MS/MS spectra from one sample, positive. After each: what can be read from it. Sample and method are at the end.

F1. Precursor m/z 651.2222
636.497 (4), 618.521 (4), 582.060 (5), 480.850 (4), 450.813 (4), 449.349 (5), 447.921 (5), 430.918 (6), 414.843 (4), 379.238 (4), 339.410 (4), 339.109 (8), 338.108 (30), 337.314 (5), 337.104 (100), 282.295 (6), 282.133 (8), 281.251 (5), 265.158 (5), 264.115 (4), 218.119 (4), 177.089 (5), 163.146 (5), 159.030 (6), 151.076 (5), 149.130 (4), 149.094 (5), 147.045 (4, C9H7O2+)
-> Best ion formula, uncertain: C36H36NaO10+. A better scan would help confirm this. Confidence 0.87. RT 593 s.

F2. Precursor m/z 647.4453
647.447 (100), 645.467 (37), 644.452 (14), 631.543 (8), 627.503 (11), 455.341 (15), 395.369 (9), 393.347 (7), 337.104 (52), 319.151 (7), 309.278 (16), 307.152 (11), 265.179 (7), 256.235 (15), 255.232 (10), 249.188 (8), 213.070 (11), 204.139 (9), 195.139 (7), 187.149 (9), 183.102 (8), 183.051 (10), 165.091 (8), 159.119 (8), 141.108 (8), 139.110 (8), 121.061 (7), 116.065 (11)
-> Best ion formula, uncertain: C36H64NaO8+. This ion alone may not settle the call. RT 576 s.

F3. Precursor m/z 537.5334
537.533 (100, C34H69N2O2+ (precursor)), 535.413 (7), 534.422 (20), 449.408 (6), 386.290 (6), 327.341 (6), 311.312 (8), 310.311 (45, C20H40NO+), 309.326 (6, C20H41N2+), 300.312 (9), 299.302 (25, C18H39N2O+), 283.279 (38), 282.277 (75, C18H36NO+), 281.293 (39, C18H37N2+), 271.270 (9, C16H35N2O+), 263.237 (6, C18H31O+), 262.187 (6), 254.247 (25, C16H32NO+), 253.258 (7), 211.132 (40), 205.109 (7), 193.122 (13, C12H17O2+), 177.111 (6), 158.111 (6), 151.111 (6, C10H15O+), 133.101 (8, C10H13+), 124.124 (6), 113.056 (6)
-> Best ion formula, uncertain: C34H69N2O2+. This spectrum alone may not be enough to confirm it. Confidence 0.69. RT 571 s.
Possible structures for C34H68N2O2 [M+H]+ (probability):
N-[2-(hexadecanoylamino)ethyl]hexadecanamide, CCCCCCCCCCCCCCCC(=O)NCCNC(=O)CCCCCCCCCCCCCCC 0.42
not listed 0.58

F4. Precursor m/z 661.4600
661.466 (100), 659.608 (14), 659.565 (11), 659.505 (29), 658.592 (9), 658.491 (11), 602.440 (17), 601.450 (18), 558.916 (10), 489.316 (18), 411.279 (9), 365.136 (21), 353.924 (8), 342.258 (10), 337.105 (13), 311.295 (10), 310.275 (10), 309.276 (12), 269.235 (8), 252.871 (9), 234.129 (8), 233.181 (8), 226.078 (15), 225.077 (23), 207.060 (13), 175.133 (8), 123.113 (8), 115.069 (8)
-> Best ion formula, uncertain: C37H66NaO8+. This ion alone may not settle the call. RT 593 s.

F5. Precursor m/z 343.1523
341.252 (4), 327.074 (8), 292.201 (4), 227.172 (4), 206.075 (4), 179.185 (4), 164.076 (23), 163.074 (100, C10H11O2+ loss of C10H12O3), 152.060 (4), 125.091 (4), 107.966 (5), 106.031 (4), 105.032 (41, C7H5O+)
-> Tentatively Di(propylene glycol) dibenzoate, CC(COCC(C)OC(=O)c1ccccc1)OC(=O)c1ccccc1 or a related isomer (C20H22O5, [M+H]+). A better scan would help confirm this. Confidence 0.50. RT 588 s.
Possible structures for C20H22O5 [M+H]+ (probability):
Di(propylene glycol) dibenzoate, CC(COCC(C)OC(=O)c1ccccc1)OC(=O)c1ccccc1 0.28
2-(2-benzoyloxypropoxy)propyl benzoate, CC(COC(=O)c1ccccc1)OCC(C)OC(=O)c1ccccc1 0.16
3-(3-benzoyloxypropoxy)propyl benzoate, O=C(OCCCOCCCOC(=O)c1ccccc1)c1ccccc1 0.08
3-(2-benzoyloxypropoxy)propyl benzoate, CC(COCCCOC(=O)c1ccccc1)OC(=O)c1ccccc1 0.03
not listed 0.45

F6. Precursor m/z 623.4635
623.460 (100, C38H64NaO5+ (precursor)), 621.514 (8), 621.414 (19), 620.536 (11), 609.475 (13), 411.362 (15), 397.369 (10, C25H49O3+), 365.287 (7), 365.146 (10), 309.285 (9), 301.215 (7), 298.742 (14), 296.191 (14), 295.188 (13), 277.180 (10, C17H25O3+), 247.177 (9), 229.130 (10), 221.145 (7), 214.157 (8), 203.163 (7, C11H23O3+), 195.145 (8), 186.128 (10), 183.098 (11, C8H16NaO3+), 181.119 (14), 179.108 (9, C11H15O2+), 173.151 (10, C10H21O2+), 159.115 (10), 125.093 (7, C6H14NaO+)
-> Best ion formula, uncertain: C38H64NaO5+. This ion alone may not settle the call. Confidence 0.80. RT 569 s.

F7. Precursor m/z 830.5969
830.596 (100, C45H84NO12+ (precursor)), 828.614 (23), 828.571 (23), 827.615 (23), 826.643 (17), 815.582 (16), 813.569 (42, C45H81O12+ loss of NH3), 710.429 (19), 709.410 (43), 688.438 (31), 687.421 (23, C36H63O12+ loss of C9H21N), 671.594 (19, C44H79O4+ loss of CH5NO8), 670.590 (17, C40H80NO6+ loss of C5H4O6), 583.278 (16), 563.355 (17), 541.374 (36, C30H53O8+), 516.382 (18, C28H54NO7+), 515.370 (17), 495.287 (28), 455.295 (23), 415.228 (39), 342.268 (17), 341.265 (26, C20H37O4+), 309.285 (26), 215.124 (19, C11H19O4+), 201.110 (25, C10H17O4+), 129.053 (17, C6H9O3+), 111.043 (28, C6H7O2+)
-> Best ion formula, uncertain: C45H84NO12+. A better scan would help confirm this. Confidence 0.79. RT 558 s.

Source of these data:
Organism or sample type: Homo sapiens
Acquired on: maXis
Preparation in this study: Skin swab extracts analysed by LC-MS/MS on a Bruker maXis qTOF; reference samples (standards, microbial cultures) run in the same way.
Study design: Skin swabs from two human subjects were collected over a grid of body sites and time points to map molecules across the skin surface. Beauty products, chemical standards, cosmetic ingredients, human cells and microbe extracts were run as references for molecular networking.
Material: skin swab
Data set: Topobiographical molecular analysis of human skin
